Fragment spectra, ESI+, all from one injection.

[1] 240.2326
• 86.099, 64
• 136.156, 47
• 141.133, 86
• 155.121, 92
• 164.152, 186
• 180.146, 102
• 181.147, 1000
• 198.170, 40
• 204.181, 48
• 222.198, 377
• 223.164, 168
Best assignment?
Tentative composition C15H30NO+. Observed at 2163 s.

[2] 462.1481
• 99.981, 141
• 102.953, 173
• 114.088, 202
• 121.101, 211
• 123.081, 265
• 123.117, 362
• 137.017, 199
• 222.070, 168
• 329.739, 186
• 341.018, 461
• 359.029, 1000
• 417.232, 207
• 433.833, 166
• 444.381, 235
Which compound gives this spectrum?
Low-mass fragments fit 123.117 C9H15+, 121.101 C9H13+. Observed at 2226 s.

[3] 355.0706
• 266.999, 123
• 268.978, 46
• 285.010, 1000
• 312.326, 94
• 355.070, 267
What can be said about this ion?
Reads as siloxane background ion. (p = 0.95). Observed at 2188 s.

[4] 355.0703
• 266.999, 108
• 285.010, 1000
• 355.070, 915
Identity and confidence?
Reads as siloxane background ion. (p = 0.95). Observed at 2254 s.

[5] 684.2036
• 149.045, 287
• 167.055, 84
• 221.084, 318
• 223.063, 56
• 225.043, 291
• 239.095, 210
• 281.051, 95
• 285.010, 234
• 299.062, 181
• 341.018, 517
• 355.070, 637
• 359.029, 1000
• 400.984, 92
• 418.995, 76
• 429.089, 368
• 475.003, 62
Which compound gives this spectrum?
Reads as siloxane background ion. (p = 0.95). Observed at 2167 s.

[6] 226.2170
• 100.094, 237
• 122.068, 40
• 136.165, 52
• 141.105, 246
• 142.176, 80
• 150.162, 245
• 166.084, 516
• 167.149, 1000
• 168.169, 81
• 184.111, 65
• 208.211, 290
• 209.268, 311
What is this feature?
Tentative composition C14H28NO+. A better scan would help confirm this. Much of the strong signal is not assigned to this ion. Observed at 2248 s.

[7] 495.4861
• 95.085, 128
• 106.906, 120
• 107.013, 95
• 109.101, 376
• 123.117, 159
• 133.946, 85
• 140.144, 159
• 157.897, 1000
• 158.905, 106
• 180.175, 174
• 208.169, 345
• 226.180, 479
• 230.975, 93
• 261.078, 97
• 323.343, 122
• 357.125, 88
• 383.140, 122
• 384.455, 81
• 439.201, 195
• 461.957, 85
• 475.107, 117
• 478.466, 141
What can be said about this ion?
Low-mass fragments fit 140.144 C9H18N+, 123.117 C9H15+, 109.101 C8H13+, 95.085 C7H11+. Observed at 2286 s.

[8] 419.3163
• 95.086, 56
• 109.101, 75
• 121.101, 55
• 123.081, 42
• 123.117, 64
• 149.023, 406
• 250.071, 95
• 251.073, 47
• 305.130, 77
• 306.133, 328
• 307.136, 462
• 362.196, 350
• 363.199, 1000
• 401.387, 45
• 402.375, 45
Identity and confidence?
Fragments: 149.023 C8H5O3+, 123.117 C9H15+, 109.101 C8H13+, 95.086 C7H11+. Ion C26H43O4+, likely [M+H]+ of C26H42O4; structure open. Much of the strong signal is not assigned to this ion. Observed at 2221 s.

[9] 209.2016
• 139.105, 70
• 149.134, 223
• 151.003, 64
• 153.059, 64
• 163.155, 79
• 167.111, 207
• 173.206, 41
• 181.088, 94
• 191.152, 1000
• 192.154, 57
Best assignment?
Ion formula C13H25N2+; adduct and structure open. A better scan would help confirm this. Much of the strong signal is not assigned to this ion. Observed at 2173 s.

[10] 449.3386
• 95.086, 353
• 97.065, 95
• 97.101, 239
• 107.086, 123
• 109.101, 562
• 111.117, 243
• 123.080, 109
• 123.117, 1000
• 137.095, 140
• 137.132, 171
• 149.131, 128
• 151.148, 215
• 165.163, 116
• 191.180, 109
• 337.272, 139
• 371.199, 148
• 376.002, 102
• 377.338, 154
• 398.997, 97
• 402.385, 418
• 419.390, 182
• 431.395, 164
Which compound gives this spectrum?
Low-mass fragments fit 123.117 C9H15+, 111.117 C8H15+, 109.101 C8H13+, 97.101 C7H13+, 95.086 C7H11+. Observed at 2175 s.

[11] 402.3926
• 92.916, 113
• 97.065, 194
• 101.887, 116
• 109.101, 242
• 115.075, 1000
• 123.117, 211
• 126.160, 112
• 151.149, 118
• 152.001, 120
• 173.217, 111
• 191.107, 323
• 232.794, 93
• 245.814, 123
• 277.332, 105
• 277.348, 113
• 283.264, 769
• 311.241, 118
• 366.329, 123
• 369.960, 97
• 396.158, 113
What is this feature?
Ranked ion formulas (unconfirmed): C24H52NO3+ (39% of fragment height). Low-mass fragments fit 151.149 C11H19+, 123.117 C9H15+, 109.101 C8H13+. Observed at 2285 s.

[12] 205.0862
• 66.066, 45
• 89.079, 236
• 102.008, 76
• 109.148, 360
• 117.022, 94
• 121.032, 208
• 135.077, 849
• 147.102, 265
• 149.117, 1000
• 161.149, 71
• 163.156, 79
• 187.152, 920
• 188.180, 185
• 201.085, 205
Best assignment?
Ion formula C12H13O3+; adduct and structure open. A better scan would help confirm this. Much of the strong signal is not assigned to this ion. Observed at 2231 s.

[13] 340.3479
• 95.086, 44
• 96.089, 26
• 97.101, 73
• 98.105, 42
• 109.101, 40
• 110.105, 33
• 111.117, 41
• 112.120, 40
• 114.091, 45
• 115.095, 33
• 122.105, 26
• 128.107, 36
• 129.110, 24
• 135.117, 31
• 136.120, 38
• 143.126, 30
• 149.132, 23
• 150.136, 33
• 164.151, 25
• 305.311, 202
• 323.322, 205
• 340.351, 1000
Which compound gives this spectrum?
Precursor loses NH3 to 323.322, H2O + NH3 to 305.311. Low-mass fragments fit 135.117 C10H15+, 111.117 C8H15+, 109.101 C8H13+, 97.101 C7H13+, 95.086 C7H11+. Observed at 2259 s.

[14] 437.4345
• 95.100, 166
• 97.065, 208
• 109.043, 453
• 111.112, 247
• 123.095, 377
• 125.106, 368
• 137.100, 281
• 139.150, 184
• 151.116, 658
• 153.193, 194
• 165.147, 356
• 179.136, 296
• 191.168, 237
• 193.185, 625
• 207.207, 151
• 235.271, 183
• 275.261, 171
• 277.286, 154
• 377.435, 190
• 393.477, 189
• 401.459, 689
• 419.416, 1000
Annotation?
Ion formula C29H57O2+; adduct and structure open. A better scan would help confirm this. Much of the strong signal is not assigned to this ion. Observed at 2262 s.

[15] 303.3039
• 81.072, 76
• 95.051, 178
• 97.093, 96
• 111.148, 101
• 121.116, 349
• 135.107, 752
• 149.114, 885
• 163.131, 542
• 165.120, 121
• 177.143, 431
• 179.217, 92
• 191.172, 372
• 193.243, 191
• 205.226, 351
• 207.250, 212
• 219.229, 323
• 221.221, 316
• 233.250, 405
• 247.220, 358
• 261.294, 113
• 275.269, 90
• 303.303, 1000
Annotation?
Tentative composition C22H39+. A better scan would help confirm this. Much of the strong signal is not assigned to this ion. Observed at 2275 s.

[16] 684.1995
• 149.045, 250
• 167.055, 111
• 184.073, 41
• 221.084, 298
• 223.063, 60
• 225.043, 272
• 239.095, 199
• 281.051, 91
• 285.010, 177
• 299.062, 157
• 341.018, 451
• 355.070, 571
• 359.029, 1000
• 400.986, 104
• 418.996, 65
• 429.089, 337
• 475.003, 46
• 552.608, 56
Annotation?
Reads as siloxane background ion. (p = 0.95). Observed at 2280 s.

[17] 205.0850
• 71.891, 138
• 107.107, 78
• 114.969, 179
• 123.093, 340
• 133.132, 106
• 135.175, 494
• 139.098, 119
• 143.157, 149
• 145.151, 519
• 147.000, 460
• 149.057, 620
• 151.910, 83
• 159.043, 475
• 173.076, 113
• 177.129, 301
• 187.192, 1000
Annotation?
Tentative composition C12H13O3+. A better scan would help confirm this. Much of the strong signal is not assigned to this ion. Observed at 2298 s.

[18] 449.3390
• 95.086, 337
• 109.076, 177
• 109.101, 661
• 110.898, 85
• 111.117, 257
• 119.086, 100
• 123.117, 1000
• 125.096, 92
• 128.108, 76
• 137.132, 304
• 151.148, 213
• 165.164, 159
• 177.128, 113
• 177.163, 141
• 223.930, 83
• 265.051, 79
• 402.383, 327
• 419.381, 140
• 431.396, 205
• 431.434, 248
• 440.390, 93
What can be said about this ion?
Ranked ion formulas (unconfirmed): C26H45N2O4+ (66% of fragment height). Low-mass fragments fit 151.148 C11H19+, 123.117 C9H15+, 111.117 C8H15+, 109.101 C8H13+, 95.086 C7H11+. Observed at 2246 s.

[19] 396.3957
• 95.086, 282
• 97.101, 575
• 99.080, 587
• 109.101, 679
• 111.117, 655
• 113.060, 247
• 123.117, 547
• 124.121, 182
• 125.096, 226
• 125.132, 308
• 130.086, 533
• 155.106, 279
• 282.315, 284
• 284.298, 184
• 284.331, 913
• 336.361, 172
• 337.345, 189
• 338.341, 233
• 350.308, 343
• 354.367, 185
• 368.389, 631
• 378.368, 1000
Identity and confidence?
Low-mass fragments fit 125.132 C9H17+, 123.117 C9H15+, 111.117 C8H15+, 109.101 C8H13+, 97.101 C7H13+. Observed at 2251 s.

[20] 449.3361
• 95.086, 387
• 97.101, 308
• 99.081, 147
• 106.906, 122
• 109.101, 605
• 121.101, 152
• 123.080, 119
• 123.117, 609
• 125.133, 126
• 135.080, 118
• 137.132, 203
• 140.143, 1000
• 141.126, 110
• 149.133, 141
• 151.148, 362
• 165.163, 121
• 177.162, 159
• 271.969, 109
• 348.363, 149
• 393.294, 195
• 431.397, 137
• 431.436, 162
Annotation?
Ranked ion formulas (unconfirmed): C26H45N2O4+ (76% of fragment height). Low-mass fragments fit 151.148 C11H19+, 140.143 C9H18N+, 123.117 C9H15+, 109.101 C8H13+, 95.086 C7H11+. Observed at 2308 s.

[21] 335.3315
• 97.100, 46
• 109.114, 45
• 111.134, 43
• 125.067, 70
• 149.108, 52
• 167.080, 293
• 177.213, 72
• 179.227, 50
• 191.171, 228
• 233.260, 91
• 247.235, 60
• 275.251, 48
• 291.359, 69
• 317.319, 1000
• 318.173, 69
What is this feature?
Fragments: 317.319 C23H41+, 97.100 C7H13+. Tentative composition C23H43O+. (p = 0.59). Observed at 2178 s.

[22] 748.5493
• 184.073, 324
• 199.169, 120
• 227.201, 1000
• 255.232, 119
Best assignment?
Peaks explained: 227.201 C14H27O2+, 199.169 C12H23O2+, 184.073 C5H15NO4P+. Probably PS O-34:1, C40H78NO9P, as [M+H]+. (p = 0.82). Observed at 2305 s.

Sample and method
Organism or sample type: Homo sapiens
Acquired on: LTQ Orbitrap Velos
Run details: treatment: mock infection (control); time: 12 h; method: lipidomics LC-MS/MS, HSST3 column, positive mode; material: primary lung fibroblasts
Title: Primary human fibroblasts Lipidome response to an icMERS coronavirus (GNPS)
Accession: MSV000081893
